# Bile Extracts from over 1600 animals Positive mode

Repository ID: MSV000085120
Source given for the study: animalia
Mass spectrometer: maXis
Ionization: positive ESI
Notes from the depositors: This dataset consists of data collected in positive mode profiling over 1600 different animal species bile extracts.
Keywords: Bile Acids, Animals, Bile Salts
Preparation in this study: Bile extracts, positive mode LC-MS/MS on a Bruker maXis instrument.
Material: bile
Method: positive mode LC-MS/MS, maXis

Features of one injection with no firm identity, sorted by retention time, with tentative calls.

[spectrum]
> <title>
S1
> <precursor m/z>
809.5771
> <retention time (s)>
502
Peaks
(184.0753,100) "C12H10NO+"
(185.0786,3)
(809.5800,24) "C45H82N2O8P+ (precursor)"
Interpretation: Ion formula probably C45H82N2O8P+. A better scan would help confirm this. Confidence 0.73.

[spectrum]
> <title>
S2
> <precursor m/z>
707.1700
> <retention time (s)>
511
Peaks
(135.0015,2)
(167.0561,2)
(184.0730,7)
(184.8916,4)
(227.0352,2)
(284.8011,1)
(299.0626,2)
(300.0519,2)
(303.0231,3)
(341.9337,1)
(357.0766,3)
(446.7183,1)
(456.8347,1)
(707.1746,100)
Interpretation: Reads as siloxane background ion. A better scan would help confirm this. Confidence 0.93.

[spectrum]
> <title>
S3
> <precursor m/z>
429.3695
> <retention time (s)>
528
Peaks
(149.0937,12)
(161.0980,7)
(163.1147,17)
(165.0925,100) "C10H13O2+"
(166.0983,10)
(175.1117,12) "C12H15O+"
(177.0977,16)
(184.0725,16)
(187.1159,8)
(191.1056,21) "C12H15O2+"
(205.1213,36) "C13H17O2+"
(219.1408,9)
(229.1610,9)
(429.3705,10) "C29H49O2+ (precursor)"
Interpretation: Ion formula probably C29H49O2+. Confidence 0.80.

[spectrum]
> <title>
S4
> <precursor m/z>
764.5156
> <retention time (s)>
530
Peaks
(107.9636,6)
(121.1032,5)
(158.9682,7) "CH4O7P+"
(184.0752,100) "C12H10NO+"
(185.0761,18)
(186.0764,6) "C8H12NO4+"
(200.9476,4)
(226.9559,13)
(337.2809,5)
(621.3796,5)
(623.5092,15)
(624.5193,9)
Interpretation: Ion formula probably C43H75NO8P+.

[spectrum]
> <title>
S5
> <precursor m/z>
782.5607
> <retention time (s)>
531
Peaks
(146.9827,17)
(158.9602,3)
(161.1315,2)
(184.0432,8)
(184.0754,100) "C12H10NO+"
(185.0728,5)
(216.9254,2)
(260.9512,2)
(447.3576,2)
(597.4736,5)
(721.4795,4)
(722.5026,3)
(722.5536,3)
(780.5472,5)
Interpretation: Ion formula probably C44H81NO8P+. Likely class: Glycerophospholipids. Confidence 0.70.

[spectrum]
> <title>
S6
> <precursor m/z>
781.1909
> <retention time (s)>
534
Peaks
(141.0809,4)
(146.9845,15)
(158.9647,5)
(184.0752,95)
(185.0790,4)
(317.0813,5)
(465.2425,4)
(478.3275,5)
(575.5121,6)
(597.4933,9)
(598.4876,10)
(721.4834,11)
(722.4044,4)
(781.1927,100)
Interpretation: Reads as siloxane background ion. A better scan would help confirm this. Confidence 0.93.

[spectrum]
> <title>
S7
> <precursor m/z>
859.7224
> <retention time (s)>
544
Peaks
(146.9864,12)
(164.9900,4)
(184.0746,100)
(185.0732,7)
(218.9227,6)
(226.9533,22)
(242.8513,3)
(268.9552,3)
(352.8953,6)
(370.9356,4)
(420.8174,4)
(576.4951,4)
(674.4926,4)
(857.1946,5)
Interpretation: Ion formula probably C49H100N2O7P+. Confidence 0.65.

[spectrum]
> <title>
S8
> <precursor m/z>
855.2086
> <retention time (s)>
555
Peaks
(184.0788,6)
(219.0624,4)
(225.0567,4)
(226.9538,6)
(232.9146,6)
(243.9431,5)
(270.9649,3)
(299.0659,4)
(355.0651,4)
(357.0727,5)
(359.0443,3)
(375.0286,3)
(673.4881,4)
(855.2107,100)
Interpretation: Ion formula probably C42H40NaO18+. A better scan would help confirm this.

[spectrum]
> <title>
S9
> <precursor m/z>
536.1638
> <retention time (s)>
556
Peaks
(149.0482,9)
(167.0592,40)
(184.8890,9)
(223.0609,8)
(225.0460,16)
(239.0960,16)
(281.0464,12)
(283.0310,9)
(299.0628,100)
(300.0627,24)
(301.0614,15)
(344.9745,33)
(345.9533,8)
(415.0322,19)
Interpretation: Reads as siloxane background ion. Confidence 0.95.

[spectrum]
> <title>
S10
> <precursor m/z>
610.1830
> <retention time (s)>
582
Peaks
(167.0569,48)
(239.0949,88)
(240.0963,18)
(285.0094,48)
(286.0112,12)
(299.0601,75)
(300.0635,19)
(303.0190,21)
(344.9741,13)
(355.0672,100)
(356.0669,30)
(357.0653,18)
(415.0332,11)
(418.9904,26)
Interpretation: Reads as siloxane background ion. Confidence 0.95.

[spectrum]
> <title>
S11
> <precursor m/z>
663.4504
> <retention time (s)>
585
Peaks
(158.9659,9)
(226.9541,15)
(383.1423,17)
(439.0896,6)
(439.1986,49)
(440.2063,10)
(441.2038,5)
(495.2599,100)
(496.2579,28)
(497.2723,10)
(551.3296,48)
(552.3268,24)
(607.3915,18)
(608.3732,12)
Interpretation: Composition C42H64O4P+; not identified further. A better scan would help confirm this. Some main peaks are unassigned, so the spectrum may be mixed.

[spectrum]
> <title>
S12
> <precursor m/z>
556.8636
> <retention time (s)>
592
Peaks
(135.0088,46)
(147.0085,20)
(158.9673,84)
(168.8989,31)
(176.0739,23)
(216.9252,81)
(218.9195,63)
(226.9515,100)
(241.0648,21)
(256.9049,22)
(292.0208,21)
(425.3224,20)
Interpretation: Reads as inorganic or metal-containing ion. Confidence 0.80.

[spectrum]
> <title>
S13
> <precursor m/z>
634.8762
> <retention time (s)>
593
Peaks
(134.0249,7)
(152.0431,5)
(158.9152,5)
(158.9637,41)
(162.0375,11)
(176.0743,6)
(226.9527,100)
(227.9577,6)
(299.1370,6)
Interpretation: Reads as inorganic or metal-containing ion. Confidence 0.80.

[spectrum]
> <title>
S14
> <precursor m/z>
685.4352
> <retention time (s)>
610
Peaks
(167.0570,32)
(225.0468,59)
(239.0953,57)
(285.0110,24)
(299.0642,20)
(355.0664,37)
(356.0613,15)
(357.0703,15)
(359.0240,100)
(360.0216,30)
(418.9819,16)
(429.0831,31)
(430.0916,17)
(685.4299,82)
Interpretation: Reads as siloxane background ion. Confidence 0.95.

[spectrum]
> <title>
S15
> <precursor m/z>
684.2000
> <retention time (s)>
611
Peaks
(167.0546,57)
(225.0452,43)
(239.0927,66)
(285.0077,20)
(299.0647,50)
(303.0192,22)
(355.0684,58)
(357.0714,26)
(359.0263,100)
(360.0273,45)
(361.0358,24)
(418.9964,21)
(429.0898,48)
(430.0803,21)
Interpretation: Reads as siloxane background ion. Confidence 0.95.
